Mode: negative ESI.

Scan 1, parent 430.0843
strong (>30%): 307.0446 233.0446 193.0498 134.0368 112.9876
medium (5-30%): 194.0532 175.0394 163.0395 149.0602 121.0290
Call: Likely formula C21H18O10 ([M-H]-, ion C21H17O10-). Class: Cinnamic acids and derivatives. The selected precursor is its M+1 isotope peak. Elutes at 225 s. Collision energy 30.

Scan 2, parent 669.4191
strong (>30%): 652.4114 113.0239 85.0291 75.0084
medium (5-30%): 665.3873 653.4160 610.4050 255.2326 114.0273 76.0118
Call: Likely formula C36H62O11 ([M-H]-, ion C36H61O11-). Elutes at 231 s. Collision energy 30.
Fragment ions: 255.2326 = C16H31O2-; 113.0239 = C5H5O3-; 85.0291 = C4H5O2-; 75.0084 = C2H3O3-

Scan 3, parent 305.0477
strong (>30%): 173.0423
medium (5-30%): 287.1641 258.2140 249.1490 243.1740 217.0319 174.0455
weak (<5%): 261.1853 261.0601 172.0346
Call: Best ion formula, uncertain: C15H13O5S-. Elutes at 233 s. Collision energy 30.
Fragment ions: 217.0319 = C12H9O2S- loss of C3H4O3; 173.0423 = C11H9S-

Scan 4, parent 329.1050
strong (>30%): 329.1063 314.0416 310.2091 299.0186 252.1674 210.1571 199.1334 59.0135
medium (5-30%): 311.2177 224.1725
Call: Low-mass fragments fit 59.0135 C2H3O2-. The spectrum may be mixed. Elutes at 235 s. Collision energy 30.

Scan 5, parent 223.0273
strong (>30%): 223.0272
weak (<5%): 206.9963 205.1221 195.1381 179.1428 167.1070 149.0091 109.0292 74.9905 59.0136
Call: Low-mass fragments fit 109.0292 C6H5O2-, 59.0136 C2H3O2-. Elutes at 239 s. Collision energy 30.

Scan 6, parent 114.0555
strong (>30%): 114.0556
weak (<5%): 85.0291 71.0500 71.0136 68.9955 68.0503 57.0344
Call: Ion formula C5H8NO2-; adduct and structure open. Class: Carboxylic acids and derivatives. Elutes at 245 s. Collision energy 30.
Fragment ions: 114.0556 = precursor; 85.0291 = C4H5O2- loss of CH3N; 71.0500 = C4H7O- loss of HNCO; 71.0136 = C3H3O2- loss of C2H5N; 68.0503 = C4H6N- loss of CH2O2; 57.0344 = C3H5O- loss of C2H3NO

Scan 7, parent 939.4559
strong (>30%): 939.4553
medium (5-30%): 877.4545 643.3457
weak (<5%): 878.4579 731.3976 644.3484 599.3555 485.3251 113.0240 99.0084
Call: [M-H]- of C47H72O19; a weak lead is Melilotussaponin O2, CC1OC(OC2C(OC3C(OC4CCC5(C)C(CCC6(C)C5CC=C5C7CC(C)(C(=O)O)CC(=O)C7(C)CCC56C)C4(C)CO)OC(C(=O)O)C(O)C3O)OCC(O)C2O)C(O)C(O)C1O or something close to it. Elutes at 245 s. Collision energy 30.
Chance of each structure for C47H72O19 [M-H]-: Melilotussaponin O2, CC1OC(OC2C(OC3C(OC4CCC5(C)C(CCC6(C)C5CC=C5C7CC(C)(C(=O)O)CC(=O)C7(C)CCC56C)C4(C)CO)OC(C(=O)O)C(O)C3O)OCC(O)C2O)C(O)C(O)C1O, p=0.31; CC1OC(OC2C(OC3C(OC4CCC5(C)C(CCC6(C)C5C(=O)C=C5C7CC(C)(C(=O)O)C(O)CC7(C)CCC56C)C4(C)C)OC(C(=O)O)C(O)C3O)OCC(O)C2O)C(O)C(O)C1O, p=0.17; other, p=0.52
Fragment ions: 939.4553 = precursor; 877.4545 = C46H69O16- loss of CH2O3; 731.3976 = C40H59O12-; 643.3457 = C36H51O10-; 599.3555 = C35H51O8-; 485.3251 = C30H45O5-; 113.0240 = C5H5O3-; 99.0084 = C4H3O3-

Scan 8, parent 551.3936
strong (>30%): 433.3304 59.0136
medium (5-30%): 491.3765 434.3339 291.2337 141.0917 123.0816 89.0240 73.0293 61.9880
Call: Low-mass fragments fit 141.0917 C8H13O2-, 89.0240 C3H5O3-, 73.0293 C3H5O2-, 59.0136 C2H3O2-. Elutes at 256 s. Collision energy 30.

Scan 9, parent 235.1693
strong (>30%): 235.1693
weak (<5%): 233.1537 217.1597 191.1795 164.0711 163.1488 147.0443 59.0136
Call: Ion formula C15H23O2-; adduct and structure open. Elutes at 267 s. Collision energy 30.
Fragment ions: 235.1693 = precursor; 217.1597 = C15H21O- loss of H2O; 191.1795 = C14H23- loss of CO2; 163.1488 = C12H19- loss of C3H4O2; 59.0136 = C2H3O2-

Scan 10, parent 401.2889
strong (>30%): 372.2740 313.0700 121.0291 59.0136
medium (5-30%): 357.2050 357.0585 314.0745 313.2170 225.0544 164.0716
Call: Best ion formula, uncertain: C22H41O6-. Elutes at 279 s. Collision energy 30.

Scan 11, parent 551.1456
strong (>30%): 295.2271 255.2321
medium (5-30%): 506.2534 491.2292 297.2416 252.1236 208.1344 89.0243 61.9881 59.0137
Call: Low-mass fragments fit 89.0243 C3H5O3-, 59.0137 C2H3O2-. Possible markers: 89.0243 (lactate). Elutes at 295 s. Collision energy 30.

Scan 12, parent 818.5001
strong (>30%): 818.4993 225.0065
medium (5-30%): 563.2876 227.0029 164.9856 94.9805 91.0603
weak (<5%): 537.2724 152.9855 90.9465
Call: No confident match or formula. Elutes at 312 s. Collision energy 30.

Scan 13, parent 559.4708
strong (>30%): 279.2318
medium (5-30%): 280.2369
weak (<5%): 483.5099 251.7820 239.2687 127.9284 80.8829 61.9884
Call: Ion formula C36H63O4-; adduct and structure open. This scan alone may not settle the call. Elutes at 313 s. Collision energy 30.
Fragment ions: 279.2318 = C18H31O2-

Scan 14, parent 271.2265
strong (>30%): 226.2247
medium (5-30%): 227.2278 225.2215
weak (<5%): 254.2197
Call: Ion formula C16H31O3-; adduct and structure open. Some main peaks are unassigned, so the spectrum may be mixed. Elutes at 321 s. Collision energy 30.

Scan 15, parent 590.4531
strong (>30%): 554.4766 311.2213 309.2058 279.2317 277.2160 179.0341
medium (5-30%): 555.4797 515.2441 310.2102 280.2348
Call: Losses from the precursor: HCl to 554.4766. Candidate ion formulas, none certain: C33H65ClNO5- (score 0.23, explains 63%). Elutes at 321 s. Collision energy 30.

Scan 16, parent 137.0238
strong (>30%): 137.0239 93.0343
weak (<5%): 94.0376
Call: [M-H]- of C7H6O3; best candidate, uncertain: Salicylic acid, O=C(O)c1ccccc1O. The spectrum may be mixed. Elutes at 350 s. Collision energy 30.
Chance of each structure for C7H6O3 [M-H]-: Salicylic acid, O=C(O)c1ccccc1O, p=0.52; 4-Hydroxybenzoic acid, O=C(O)c1ccc(O)cc1, p=0.18; O=C(O)C1=CC(=CO)C=C1, p=0.05; other, p=0.25
Fragment ions: 137.0239 = precursor; 93.0343 = C6H5O- loss of CO2

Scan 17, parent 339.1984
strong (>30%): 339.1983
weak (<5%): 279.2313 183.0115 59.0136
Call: Likely formula C19H32O3S ([M-H]-, ion C19H31O3S-). Elutes at 352 s. Collision energy 30.
Fragment ions: 339.1983 = precursor; 279.2313 = C18H31O2- loss of COS; 183.0115 = C8H7O3S-; 59.0136 = C2H3O2-

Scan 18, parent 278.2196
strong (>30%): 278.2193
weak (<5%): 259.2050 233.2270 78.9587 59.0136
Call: Likely the lipid FA 18:3 (C18H30O2, [M-H]-). The selected precursor is its M+1 isotope peak. Elutes at 353 s. Collision energy 30.

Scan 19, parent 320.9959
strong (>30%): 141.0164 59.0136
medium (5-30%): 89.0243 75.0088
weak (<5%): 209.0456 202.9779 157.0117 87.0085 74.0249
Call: Probably not a sample metabolite as such: salt cluster ion, C6H12O10PNa2-. Elutes at 360 s. Collision energy 30.

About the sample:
Species: Medicago sativa (alfalfa silage)
Mass spectrometer: Thermo Orbitrap Exploris 120
Preparation in this study: Freeze-dried silage extracted with methanol:acetonitrile:water (2:2:1) with internal standards, sonicated. Kinetex C18 UPLC, Orbitrap Exploris 120, positive and negative ESI, data-dependent MS/MS.
Study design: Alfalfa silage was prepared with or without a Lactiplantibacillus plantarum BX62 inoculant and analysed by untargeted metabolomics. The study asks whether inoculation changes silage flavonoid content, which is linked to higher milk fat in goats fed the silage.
Method: negative mode
Material: alfalfa silage
Treatment: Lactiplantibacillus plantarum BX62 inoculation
Sample: sample source: BX62 Silage
Data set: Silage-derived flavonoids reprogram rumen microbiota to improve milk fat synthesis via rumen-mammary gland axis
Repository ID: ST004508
